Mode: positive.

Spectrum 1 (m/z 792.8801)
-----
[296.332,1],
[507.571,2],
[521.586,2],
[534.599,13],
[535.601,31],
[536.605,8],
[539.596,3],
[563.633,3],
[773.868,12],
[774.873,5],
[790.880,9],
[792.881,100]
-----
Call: Best ion formula, uncertain: C54H112NO+. The selected precursor is its M+2 isotope peak. It comes off at 73.6 min.

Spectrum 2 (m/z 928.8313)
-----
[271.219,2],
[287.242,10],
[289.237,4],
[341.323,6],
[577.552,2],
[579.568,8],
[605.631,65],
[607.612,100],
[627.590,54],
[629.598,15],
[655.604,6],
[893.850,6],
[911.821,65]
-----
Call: Fragment formulas: 655.604 C44H79O3+, 627.590 C39H79O5+, 579.568 C38H75O3+. The ion is C59H110NO6+. It comes off at 72.7 min.

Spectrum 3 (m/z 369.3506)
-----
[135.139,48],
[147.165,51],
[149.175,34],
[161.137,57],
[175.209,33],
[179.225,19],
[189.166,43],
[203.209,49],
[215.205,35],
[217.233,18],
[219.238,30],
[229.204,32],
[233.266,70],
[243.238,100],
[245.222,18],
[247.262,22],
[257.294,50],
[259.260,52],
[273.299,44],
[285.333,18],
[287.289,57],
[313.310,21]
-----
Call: The ion is C27H45+. This scan alone may not settle the call. Much of the strong signal is not assigned to this ion. It comes off at 72.4 min.

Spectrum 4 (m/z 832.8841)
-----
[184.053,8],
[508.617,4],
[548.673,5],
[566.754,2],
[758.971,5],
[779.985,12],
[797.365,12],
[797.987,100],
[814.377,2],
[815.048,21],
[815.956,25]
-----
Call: Best ion formula, uncertain: C56H114NO2+. This scan alone may not settle the call. Much of the strong signal is not assigned to this ion. It comes off at 73.0 min.

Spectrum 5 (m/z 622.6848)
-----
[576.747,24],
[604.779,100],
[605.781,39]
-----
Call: Best ion formula, uncertain: C42H88NO+. It comes off at 72.9 min.

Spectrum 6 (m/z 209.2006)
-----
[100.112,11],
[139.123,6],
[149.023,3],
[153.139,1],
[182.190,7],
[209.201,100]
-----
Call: Losses from the precursor: HCN to 182.190, C4H8 to 153.139. Assigned ions: 182.190 C12H24N+, 139.123 C8H15N2+, 100.112 C6H14N+. Likely formula C13H24N2 ([M+H]+, ion C13H25N2+). Confidence 0.74. It comes off at 73.6 min.
Candidates for C13H24N2 [M+H]+, with the chance of each: 2-(azepan-1-yl)-2,3-dimethylpentanenitrile, CCC(C)C(C)(C#N)N1CCCCCC1 7%; 2-(2,2-dimethyl-1-pentylpyrrolidin-3-yl)acetonitrile, CCCCCN1CCC(CC#N)C1(C)C 5%; 6,6-dimethyl-1-(3-methylbutyl)piperidine-3-carbonitrile, CC(C)CCN1CC(C#N)CCC1(C)C 4%; 4,4-dimethyl-1-pentylpiperidine-3-carbonitrile, CCCCCN1CCC(C)(C)C(C#N)C1 3%; other 81%

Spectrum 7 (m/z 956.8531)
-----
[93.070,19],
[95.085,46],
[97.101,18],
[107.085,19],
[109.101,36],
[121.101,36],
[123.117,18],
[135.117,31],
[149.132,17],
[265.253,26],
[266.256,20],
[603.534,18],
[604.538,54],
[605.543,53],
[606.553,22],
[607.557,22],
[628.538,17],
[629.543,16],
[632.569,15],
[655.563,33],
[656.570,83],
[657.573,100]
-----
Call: Best ion formula, uncertain: C61H112NO6+. The selected precursor is its M+2 isotope peak. It comes off at 72.4 min.

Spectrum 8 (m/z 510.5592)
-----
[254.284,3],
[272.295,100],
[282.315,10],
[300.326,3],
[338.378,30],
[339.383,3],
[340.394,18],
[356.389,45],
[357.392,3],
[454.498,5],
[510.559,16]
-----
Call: Peaks explained: 356.389 C23H50NO+, 338.378 C23H48N+, 272.295 C17H38NO+. Likely formula C34H72NO ([M]+, ion C34H72NO+). Confidence 0.77. It comes off at 72.2 min.
Candidates for C34H72NO [M]+, with the chance of each: CCCCCCCCCCCCCCCCC[N+](CCO)(CCCC)CCCCCCCCCCC (in silico) 14%; other 86%

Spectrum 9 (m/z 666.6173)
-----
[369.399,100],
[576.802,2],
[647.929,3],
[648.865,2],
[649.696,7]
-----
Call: The ion is C45H80NO2+. This scan alone may not settle the call. It comes off at 73.2 min.

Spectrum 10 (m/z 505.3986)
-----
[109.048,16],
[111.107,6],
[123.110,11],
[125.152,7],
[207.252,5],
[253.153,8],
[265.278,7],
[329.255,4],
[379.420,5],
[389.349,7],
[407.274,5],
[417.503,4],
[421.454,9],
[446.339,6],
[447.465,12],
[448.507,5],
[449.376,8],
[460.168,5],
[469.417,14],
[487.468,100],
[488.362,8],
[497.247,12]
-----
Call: Best ion formula, uncertain: C30H53N2O4+. This scan alone may not settle the call. It comes off at 73.6 min.

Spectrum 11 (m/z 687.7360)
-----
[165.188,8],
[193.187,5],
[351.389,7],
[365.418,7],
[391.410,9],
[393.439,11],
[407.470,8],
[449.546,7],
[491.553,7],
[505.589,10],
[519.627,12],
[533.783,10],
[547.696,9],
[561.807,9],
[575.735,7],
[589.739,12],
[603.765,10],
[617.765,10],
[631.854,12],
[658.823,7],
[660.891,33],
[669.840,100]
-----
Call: Reads as inorganic or metal-containing ion. Confidence 0.65. It comes off at 72.7 min.

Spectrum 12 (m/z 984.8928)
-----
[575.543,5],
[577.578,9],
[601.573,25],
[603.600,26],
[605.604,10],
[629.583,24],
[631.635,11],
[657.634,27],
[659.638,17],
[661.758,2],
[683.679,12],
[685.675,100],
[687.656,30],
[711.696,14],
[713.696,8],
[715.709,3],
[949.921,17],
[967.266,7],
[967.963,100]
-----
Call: Main product ions: 605.604 C44H77+, 601.573 C37H77O5+. Best ion formula, uncertain: C63H118NO6+. It comes off at 73.4 min.

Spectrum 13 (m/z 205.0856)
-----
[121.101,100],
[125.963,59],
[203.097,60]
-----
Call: Best ion formula, uncertain: C12H13O3+. It comes off at 72.8 min.

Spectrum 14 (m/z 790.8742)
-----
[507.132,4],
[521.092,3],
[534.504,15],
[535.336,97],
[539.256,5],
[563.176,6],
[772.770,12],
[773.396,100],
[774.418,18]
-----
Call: Best ion formula, uncertain: C54H112NO+. This scan alone may not settle the call. It comes off at 73.5 min.

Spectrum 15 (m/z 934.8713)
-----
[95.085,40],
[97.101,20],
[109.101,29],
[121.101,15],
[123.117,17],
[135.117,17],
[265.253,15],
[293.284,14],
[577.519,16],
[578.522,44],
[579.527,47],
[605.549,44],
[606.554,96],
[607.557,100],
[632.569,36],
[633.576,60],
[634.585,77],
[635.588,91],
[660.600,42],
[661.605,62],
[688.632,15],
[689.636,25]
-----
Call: Best ion formula, uncertain: C59H114NO6+. The selected precursor is its M+2 isotope peak. It comes off at 73.3 min.

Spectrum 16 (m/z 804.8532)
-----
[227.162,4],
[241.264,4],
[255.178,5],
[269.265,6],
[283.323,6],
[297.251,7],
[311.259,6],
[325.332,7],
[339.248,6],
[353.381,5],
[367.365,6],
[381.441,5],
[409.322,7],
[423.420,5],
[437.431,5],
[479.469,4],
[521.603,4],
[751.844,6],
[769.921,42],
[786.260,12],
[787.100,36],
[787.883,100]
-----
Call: Best ion formula, uncertain: C54H110NO2+. This scan alone may not settle the call. Much of the strong signal is not assigned to this ion. It comes off at 72.5 min.

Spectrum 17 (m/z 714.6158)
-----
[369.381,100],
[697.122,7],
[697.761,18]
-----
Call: Best ion formula, uncertain: C49H80NO2+. This scan alone may not settle the call. Much of the strong signal is not assigned to this ion. It comes off at 72.4 min.

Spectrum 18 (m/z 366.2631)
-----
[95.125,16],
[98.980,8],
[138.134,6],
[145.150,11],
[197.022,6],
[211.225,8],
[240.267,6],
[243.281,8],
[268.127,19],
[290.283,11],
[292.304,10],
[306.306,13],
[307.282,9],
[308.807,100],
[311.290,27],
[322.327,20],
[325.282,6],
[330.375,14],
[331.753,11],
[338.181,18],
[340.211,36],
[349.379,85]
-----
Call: Best ion formula, uncertain: C21H36NO4+. It comes off at 73.2 min.

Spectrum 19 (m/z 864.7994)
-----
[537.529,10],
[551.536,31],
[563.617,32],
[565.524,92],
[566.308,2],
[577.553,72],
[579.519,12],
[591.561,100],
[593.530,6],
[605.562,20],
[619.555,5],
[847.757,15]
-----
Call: The ion is C54H106NO6+. It comes off at 72.4 min.

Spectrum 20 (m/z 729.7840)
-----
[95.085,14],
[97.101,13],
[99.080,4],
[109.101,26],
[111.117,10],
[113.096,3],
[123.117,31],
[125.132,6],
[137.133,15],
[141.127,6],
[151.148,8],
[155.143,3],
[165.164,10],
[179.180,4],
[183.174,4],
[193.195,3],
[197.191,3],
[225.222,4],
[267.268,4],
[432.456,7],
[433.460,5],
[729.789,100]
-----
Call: Candidate ion formulas, none certain: C51H101O+ (88% of fragment height). The first would be C51H100O as [M+H]+. Under C51H101O+: main product ions: 123.117 C9H15+, 109.101 C8H13+. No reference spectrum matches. It comes off at 73.5 min.

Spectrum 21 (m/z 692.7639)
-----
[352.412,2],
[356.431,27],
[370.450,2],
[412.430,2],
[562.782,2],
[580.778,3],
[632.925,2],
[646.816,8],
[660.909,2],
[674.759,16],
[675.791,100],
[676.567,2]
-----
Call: Reads as inorganic or metal-containing ion. This scan alone may not settle the call. Confidence 0.77. It comes off at 73.0 min.

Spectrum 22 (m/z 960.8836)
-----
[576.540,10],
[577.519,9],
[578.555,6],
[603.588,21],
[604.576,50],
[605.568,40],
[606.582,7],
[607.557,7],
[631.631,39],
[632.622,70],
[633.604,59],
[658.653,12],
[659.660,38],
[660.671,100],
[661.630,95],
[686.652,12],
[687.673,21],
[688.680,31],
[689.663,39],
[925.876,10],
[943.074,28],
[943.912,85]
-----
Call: The ion is C61H116NO6+. The selected precursor is its M+2 isotope peak. It comes off at 73.4 min.

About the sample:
Organism: Homo sapiens
Instrument: LTQ Orbitrap Velos
Study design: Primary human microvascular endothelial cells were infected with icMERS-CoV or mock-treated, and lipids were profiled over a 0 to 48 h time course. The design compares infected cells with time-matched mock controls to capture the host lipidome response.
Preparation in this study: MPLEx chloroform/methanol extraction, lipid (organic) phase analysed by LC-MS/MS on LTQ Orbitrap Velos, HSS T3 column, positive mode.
Time: 24 h
Material: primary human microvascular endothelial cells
Extract: MPLEx chloroform phase (lipids)
Treatment: icMERS-CoV infection
Method: lipidomics, positive mode, HSS T3 column, LTQ Orbitrap Velos
Project: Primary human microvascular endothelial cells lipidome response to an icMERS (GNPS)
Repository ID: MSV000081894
